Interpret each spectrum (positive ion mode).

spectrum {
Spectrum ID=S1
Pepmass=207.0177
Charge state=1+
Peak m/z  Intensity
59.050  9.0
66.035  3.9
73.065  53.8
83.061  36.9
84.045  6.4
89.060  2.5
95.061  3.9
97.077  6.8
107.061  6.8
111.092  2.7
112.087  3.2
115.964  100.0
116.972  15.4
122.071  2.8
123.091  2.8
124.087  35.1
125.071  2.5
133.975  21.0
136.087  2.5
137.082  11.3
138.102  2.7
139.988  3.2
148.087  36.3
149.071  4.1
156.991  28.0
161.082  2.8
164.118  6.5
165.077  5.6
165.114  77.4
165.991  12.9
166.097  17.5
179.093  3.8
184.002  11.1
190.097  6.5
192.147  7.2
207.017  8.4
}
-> Fragments with one fitting formula: 84.045 C4H6NO+, 83.061 C4H7N2+, 59.050 C3H7O+. Retention time: 9.8 min.

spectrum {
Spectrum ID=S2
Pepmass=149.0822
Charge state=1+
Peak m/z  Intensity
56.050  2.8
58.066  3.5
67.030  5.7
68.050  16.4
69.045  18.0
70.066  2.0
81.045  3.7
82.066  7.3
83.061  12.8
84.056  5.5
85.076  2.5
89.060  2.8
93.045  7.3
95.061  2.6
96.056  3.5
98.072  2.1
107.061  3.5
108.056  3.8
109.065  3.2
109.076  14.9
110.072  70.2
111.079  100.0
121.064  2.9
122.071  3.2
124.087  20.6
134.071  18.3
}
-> Tentative composition C7H9N4+. Retention time: 9.8 min.

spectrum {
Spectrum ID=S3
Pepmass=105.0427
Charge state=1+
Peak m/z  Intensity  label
53.039  3.3
55.019  14.4
61.085  7.0
64.019  100.0  C4H2N+ (C2H3N lost)
71.054  3.8
71.057  8.3
105.045  56.2  C6H5N2+ precursor
}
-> Tentative composition C6H5N2+. Retention time: 9.8 min.

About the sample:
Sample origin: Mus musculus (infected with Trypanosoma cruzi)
Mass spectrometer: Q Exactive
Preparation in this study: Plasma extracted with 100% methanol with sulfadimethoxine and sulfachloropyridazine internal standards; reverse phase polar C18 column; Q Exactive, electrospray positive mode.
Sample metadata: extract: methanol (100%); treatment: vehicle; health: acute Chagas disease; method: polar C18, positive mode, Q Exactive; material: blood plasma; latitude and longitude as deposited: 35.19 N, 97.44 W
Study: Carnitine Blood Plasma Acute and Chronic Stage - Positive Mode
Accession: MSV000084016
